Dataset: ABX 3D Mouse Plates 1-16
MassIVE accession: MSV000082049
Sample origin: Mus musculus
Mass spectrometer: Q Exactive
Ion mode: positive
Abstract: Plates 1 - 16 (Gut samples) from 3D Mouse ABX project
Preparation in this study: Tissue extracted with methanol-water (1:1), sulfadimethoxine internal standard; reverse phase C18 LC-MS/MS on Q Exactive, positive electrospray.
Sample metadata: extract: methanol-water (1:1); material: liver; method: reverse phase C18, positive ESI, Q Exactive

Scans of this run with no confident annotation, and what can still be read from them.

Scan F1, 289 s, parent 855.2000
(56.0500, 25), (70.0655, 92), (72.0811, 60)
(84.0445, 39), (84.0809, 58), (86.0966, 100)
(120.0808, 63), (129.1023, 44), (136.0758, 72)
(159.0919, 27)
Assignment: Low-mass fragments fit 159.0919 C10H11N2+, 136.0758 C8H10NO+, 129.1023 C6H13N2O+, 120.0808 C8H10N+, 86.0966 C5H12N+, 84.0809 C5H10N+, 84.0445 C4H6NO+, 72.0811 C4H10N+, 70.0655 C4H8N+, 56.0500 C3H6N+. Often a marker: 159.0919 (tryptophan immonium), 136.0758 (tyrosine immonium), 120.0808 (phenylalanine immonium); isomers are possible.

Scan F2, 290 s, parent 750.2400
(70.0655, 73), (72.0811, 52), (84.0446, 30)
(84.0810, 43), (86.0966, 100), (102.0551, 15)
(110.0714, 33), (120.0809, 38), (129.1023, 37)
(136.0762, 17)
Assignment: Formula candidates: C26H44N3O22+ (95% of fragment height). Low-mass fragments fit 136.0762 C8H10NO+, 129.1023 C6H13N2O+, 120.0809 C8H10N+, 110.0714 C5H8N3+, 102.0551 C4H8NO2+, 86.0966 C5H12N+, 84.0810 C5H10N+, 84.0446 C4H6NO+, 72.0811 C4H10N+, 70.0655 C4H8N+. Often a marker: 136.0762 (tyrosine immonium), 120.0809 (phenylalanine immonium), 110.0714 (histidine immonium); isomers are possible.

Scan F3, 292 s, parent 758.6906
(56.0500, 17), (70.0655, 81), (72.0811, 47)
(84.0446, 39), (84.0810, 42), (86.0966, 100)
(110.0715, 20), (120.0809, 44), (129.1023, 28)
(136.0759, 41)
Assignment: Low-mass fragments fit 136.0759 C8H10NO+, 129.1023 C6H13N2O+, 120.0809 C8H10N+, 110.0715 C5H8N3+, 86.0966 C5H12N+, 84.0810 C5H10N+, 84.0446 C4H6NO+, 72.0811 C4H10N+, 70.0655 C4H8N+, 56.0500 C3H6N+. Often a marker: 136.0759 (tyrosine immonium), 120.0809 (phenylalanine immonium), 110.0715 (histidine immonium); isomers are possible.

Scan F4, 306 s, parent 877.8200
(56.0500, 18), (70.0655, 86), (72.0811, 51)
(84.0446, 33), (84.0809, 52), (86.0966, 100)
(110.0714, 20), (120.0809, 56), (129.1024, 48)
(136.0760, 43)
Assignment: Low-mass fragments fit 136.0760 C8H10NO+, 129.1024 C6H13N2O+, 120.0809 C8H10N+, 110.0714 C5H8N3+, 86.0966 C5H12N+, 84.0809 C5H10N+, 84.0446 C4H6NO+, 72.0811 C4H10N+, 70.0655 C4H8N+, 56.0500 C3H6N+. Often a marker: 136.0760 (tyrosine immonium), 120.0809 (phenylalanine immonium), 110.0714 (histidine immonium); isomers are possible.

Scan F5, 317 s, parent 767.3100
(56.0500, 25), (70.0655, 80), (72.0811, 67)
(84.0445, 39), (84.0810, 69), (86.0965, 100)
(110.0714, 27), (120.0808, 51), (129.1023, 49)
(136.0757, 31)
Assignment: Low-mass fragments fit 136.0757 C8H10NO+, 129.1023 C6H13N2O+, 120.0808 C8H10N+, 110.0714 C5H8N3+, 86.0965 C5H12N+, 84.0810 C5H10N+, 84.0445 C4H6NO+, 72.0811 C4H10N+, 70.0655 C4H8N+, 56.0500 C3H6N+. Often a marker: 136.0757 (tyrosine immonium), 120.0808 (phenylalanine immonium), 110.0714 (histidine immonium); isomers are possible.

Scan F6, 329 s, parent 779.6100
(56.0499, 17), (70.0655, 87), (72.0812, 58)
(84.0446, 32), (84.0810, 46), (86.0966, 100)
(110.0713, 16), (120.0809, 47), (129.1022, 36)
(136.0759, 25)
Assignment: Low-mass fragments fit 136.0759 C8H10NO+, 129.1022 C6H13N2O+, 120.0809 C8H10N+, 110.0713 C5H8N3+, 86.0966 C5H12N+, 84.0810 C5H10N+, 84.0446 C4H6NO+, 72.0812 C4H10N+, 70.0655 C4H8N+, 56.0499 C3H6N+. Often a marker: 136.0759 (tyrosine immonium), 120.0809 (phenylalanine immonium), 110.0713 (histidine immonium); isomers are possible.

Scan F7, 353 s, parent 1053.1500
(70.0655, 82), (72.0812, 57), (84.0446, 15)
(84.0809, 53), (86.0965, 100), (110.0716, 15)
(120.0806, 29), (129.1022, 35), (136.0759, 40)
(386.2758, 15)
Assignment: Low-mass fragments fit 136.0759 C8H10NO+, 129.1022 C6H13N2O+, 120.0806 C8H10N+, 86.0965 C5H12N+, 84.0809 C5H10N+, 84.0446 C4H6NO+, 72.0812 C4H10N+, 70.0655 C4H8N+. Often a marker: 136.0759 (tyrosine immonium), 120.0806 (phenylalanine immonium), 86.0965 (leucine or isoleucine immonium); isomers are possible.

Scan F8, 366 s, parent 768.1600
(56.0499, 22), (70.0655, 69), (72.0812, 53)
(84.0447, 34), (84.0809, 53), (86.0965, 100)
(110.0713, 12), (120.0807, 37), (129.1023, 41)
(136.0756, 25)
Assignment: Low-mass fragments fit 129.1023 C6H13N2O+, 120.0807 C8H10N+, 110.0713 C5H8N3+, 86.0965 C5H12N+, 84.0809 C5H10N+, 84.0447 C4H6NO+, 72.0812 C4H10N+, 70.0655 C4H8N+, 56.0499 C3H6N+. Often a marker: 120.0807 (phenylalanine immonium), 86.0965 (leucine or isoleucine immonium), 84.0809 (lysine or pipecolate immonium); isomers are possible.

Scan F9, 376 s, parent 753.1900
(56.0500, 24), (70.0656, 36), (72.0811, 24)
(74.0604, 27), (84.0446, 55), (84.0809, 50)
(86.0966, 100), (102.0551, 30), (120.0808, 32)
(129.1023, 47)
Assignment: Formula candidates: C22H37N6O23+ (91% of fragment height). Low-mass fragments fit 129.1023 C6H13N2O+, 120.0808 C8H10N+, 102.0551 C4H8NO2+, 86.0966 C5H12N+, 84.0809 C5H10N+, 84.0446 C4H6NO+, 74.0604 C3H8NO+, 72.0811 C4H10N+, 70.0656 C4H8N+, 56.0500 C3H6N+. Often a marker: 120.0808 (phenylalanine immonium), 86.0966 (leucine or isoleucine immonium), 84.0809 (lysine or pipecolate immonium); isomers are possible.

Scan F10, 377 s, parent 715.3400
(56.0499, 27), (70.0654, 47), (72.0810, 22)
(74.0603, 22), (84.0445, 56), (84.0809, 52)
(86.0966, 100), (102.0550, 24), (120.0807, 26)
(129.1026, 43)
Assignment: Low-mass fragments fit 129.1026 C6H13N2O+, 120.0807 C8H10N+, 102.0550 C4H8NO2+, 86.0966 C5H12N+, 84.0809 C5H10N+, 84.0445 C4H6NO+, 74.0603 C3H8NO+, 72.0810 C4H10N+, 70.0654 C4H8N+, 56.0499 C3H6N+. Often a marker: 120.0807 (phenylalanine immonium), 86.0966 (leucine or isoleucine immonium), 84.0809 (lysine or pipecolate immonium); isomers are possible.

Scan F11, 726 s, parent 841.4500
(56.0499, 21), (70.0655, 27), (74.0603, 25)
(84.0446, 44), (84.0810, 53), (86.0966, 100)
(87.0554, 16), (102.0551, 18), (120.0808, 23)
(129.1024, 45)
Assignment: Low-mass fragments fit 129.1024 C6H13N2O+, 120.0808 C8H10N+, 102.0551 C4H8NO2+, 87.0554 C3H7N2O+, 86.0966 C5H12N+, 84.0810 C5H10N+, 84.0446 C4H6NO+, 74.0603 C3H8NO+, 70.0655 C4H8N+, 56.0499 C3H6N+. Often a marker: 120.0808 (phenylalanine immonium), 86.0966 (leucine or isoleucine immonium), 84.0810 (lysine or pipecolate immonium); isomers are possible.
